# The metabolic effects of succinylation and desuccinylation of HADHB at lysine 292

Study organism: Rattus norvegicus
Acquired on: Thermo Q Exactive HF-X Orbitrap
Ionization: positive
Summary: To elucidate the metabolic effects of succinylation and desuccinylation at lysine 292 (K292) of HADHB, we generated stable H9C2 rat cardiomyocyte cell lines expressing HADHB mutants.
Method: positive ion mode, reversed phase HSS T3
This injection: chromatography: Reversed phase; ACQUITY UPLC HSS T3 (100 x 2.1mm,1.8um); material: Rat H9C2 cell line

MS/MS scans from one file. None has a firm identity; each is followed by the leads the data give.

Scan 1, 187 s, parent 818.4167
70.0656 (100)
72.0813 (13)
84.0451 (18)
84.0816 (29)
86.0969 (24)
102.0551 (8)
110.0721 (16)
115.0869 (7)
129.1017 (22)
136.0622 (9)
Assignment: Fragments with one fitting formula: 115.0869 C5H11N2O+, 102.0551 C4H8NO2+, 86.0969 C5H12N+, 84.0451 C4H6NO+, 72.0813 C4H10N+, 70.0656 C4H8N+. Possible markers: 86.0969 (leucine or isoleucine immonium), 84.0451 (glutamate or glutamine fragment), 70.0656 (proline immonium).

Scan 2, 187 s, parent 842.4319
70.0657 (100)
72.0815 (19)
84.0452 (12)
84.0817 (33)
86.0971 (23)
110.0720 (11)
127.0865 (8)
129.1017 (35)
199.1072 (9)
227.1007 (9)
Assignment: Fragments with one fitting formula: 86.0971 C5H12N+, 84.0452 C4H6NO+, 72.0815 C4H10N+, 70.0657 C4H8N+. Possible markers: 86.0971 (leucine or isoleucine immonium), 70.0657 (proline immonium).

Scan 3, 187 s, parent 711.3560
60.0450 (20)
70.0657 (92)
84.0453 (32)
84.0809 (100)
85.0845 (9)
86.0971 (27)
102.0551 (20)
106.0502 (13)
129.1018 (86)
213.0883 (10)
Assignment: Fragments with one fitting formula: 106.0502 C3H8NO3+, 102.0551 C4H8NO2+, 86.0971 C5H12N+, 84.0809 C5H10N+, 70.0657 C4H8N+, 60.0450 C2H6NO+. Possible markers: 86.0971 (leucine or isoleucine immonium), 84.0809 (lysine or pipecolate immonium), 70.0657 (proline immonium).

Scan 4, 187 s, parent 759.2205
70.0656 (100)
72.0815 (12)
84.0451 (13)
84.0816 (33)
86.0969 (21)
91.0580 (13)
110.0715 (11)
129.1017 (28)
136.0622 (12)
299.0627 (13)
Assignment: Fragments with one fitting formula: 110.0715 C5H8N3+, 86.0969 C5H12N+, 84.0816 C5H10N+, 84.0451 C4H6NO+, 72.0815 C4H10N+, 70.0656 C4H8N+. Possible markers: 86.0969 (leucine or isoleucine immonium), 84.0816 (lysine or pipecolate immonium), 70.0656 (proline immonium).

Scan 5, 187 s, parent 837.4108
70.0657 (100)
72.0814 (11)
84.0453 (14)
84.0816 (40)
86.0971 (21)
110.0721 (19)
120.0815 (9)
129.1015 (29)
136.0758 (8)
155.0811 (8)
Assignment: Fragments with one fitting formula: 136.0758 C8H10NO+, 86.0971 C5H12N+, 84.0816 C5H10N+, 72.0814 C4H10N+, 70.0657 C4H8N+. Possible markers: 86.0971 (leucine or isoleucine immonium), 84.0816 (lysine or pipecolate immonium), 70.0657 (proline immonium).

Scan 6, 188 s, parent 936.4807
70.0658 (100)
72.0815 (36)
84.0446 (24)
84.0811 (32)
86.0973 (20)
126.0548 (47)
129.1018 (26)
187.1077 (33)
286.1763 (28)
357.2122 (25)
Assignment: Fragments with one fitting formula: 84.0811 C5H10N+, 84.0446 C4H6NO+, 72.0815 C4H10N+, 70.0658 C4H8N+. Possible markers: 84.0811 (lysine or pipecolate immonium), 84.0446 (glutamate or glutamine fragment), 70.0658 (proline immonium).

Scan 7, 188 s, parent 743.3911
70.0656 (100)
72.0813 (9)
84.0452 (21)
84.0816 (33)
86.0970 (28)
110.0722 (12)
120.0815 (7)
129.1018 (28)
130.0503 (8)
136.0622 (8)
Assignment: Fragments with one fitting formula: 130.0503 C5H8NO3+, 86.0970 C5H12N+, 84.0816 C5H10N+, 84.0452 C4H6NO+, 72.0813 C4H10N+, 70.0656 C4H8N+. Possible markers: 86.0970 (leucine or isoleucine immonium), 84.0816 (lysine or pipecolate immonium), 84.0452 (glutamate or glutamine fragment). Candidate ion formulas, none certain: C31H59N4O16+ (93% of fragment height).

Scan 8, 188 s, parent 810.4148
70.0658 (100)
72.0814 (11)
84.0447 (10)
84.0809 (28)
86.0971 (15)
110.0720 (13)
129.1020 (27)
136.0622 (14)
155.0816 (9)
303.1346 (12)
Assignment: Fragments with one fitting formula: 155.0816 C7H11N2O2+, 86.0971 C5H12N+, 84.0809 C5H10N+, 84.0447 C4H6NO+, 72.0814 C4H10N+, 70.0658 C4H8N+. Possible markers: 86.0971 (leucine or isoleucine immonium), 84.0809 (lysine or pipecolate immonium), 70.0658 (proline immonium).

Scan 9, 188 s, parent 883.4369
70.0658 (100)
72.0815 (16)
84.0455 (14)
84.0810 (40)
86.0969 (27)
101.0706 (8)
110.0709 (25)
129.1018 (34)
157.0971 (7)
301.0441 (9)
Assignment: Fragments with one fitting formula: 110.0709 C5H8N3+, 101.0706 C4H9N2O+, 86.0969 C5H12N+, 84.0810 C5H10N+, 72.0815 C4H10N+, 70.0658 C4H8N+. Possible markers: 110.0709 (histidine immonium), 86.0969 (leucine or isoleucine immonium), 84.0810 (lysine or pipecolate immonium).

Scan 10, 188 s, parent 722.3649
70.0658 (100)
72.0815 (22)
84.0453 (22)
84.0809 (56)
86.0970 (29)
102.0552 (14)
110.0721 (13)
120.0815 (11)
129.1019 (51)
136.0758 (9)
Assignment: Fragments with one fitting formula: 136.0758 C8H10NO+, 102.0552 C4H8NO2+, 86.0970 C5H12N+, 84.0809 C5H10N+, 72.0815 C4H10N+, 70.0658 C4H8N+. Possible markers: 86.0970 (leucine or isoleucine immonium), 84.0809 (lysine or pipecolate immonium), 70.0658 (proline immonium).

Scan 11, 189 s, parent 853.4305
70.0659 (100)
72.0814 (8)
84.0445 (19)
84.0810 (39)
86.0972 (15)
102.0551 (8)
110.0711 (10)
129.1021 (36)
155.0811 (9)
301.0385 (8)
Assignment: Fragments with one fitting formula: 110.0711 C5H8N3+, 102.0551 C4H8NO2+, 86.0972 C5H12N+, 84.0810 C5H10N+, 84.0445 C4H6NO+, 72.0814 C4H10N+, 70.0659 C4H8N+. Possible markers: 84.0810 (lysine or pipecolate immonium), 84.0445 (glutamate or glutamine fragment), 70.0659 (proline immonium).

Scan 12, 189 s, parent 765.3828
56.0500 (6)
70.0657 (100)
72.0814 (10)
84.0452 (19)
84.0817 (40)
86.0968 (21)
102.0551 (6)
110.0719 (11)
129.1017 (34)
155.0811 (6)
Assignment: Fragments with one fitting formula: 102.0551 C4H8NO2+, 86.0968 C5H12N+, 84.0452 C4H6NO+, 72.0814 C4H10N+, 70.0657 C4H8N+, 56.0500 C3H6N+. Possible markers: 86.0968 (leucine or isoleucine immonium), 84.0452 (glutamate or glutamine fragment), 70.0657 (proline immonium).

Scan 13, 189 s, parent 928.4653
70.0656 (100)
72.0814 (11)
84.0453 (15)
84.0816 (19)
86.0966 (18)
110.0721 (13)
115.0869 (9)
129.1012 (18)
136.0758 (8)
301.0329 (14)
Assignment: Fragments with one fitting formula: 136.0758 C8H10NO+, 115.0869 C5H11N2O+, 86.0966 C5H12N+, 84.0816 C5H10N+, 72.0814 C4H10N+, 70.0656 C4H8N+. Possible markers: 86.0966 (leucine or isoleucine immonium), 84.0816 (lysine or pipecolate immonium), 70.0656 (proline immonium).

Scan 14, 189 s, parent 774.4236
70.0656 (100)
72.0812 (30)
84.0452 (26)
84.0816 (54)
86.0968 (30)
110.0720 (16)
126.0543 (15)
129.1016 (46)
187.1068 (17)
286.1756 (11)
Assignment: Fragments with one fitting formula: 86.0968 C5H12N+, 84.0816 C5H10N+, 84.0452 C4H6NO+, 72.0812 C4H10N+, 70.0656 C4H8N+. Possible markers: 86.0968 (leucine or isoleucine immonium), 84.0816 (lysine or pipecolate immonium), 84.0452 (glutamate or glutamine fragment).

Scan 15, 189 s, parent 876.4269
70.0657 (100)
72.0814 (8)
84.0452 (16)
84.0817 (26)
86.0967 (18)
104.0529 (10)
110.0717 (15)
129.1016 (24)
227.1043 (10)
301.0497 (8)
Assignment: Fragments with one fitting formula: 86.0967 C5H12N+, 84.0452 C4H6NO+, 72.0814 C4H10N+, 70.0657 C4H8N+. Possible markers: 86.0967 (leucine or isoleucine immonium), 84.0452 (glutamate or glutamine fragment), 70.0657 (proline immonium).
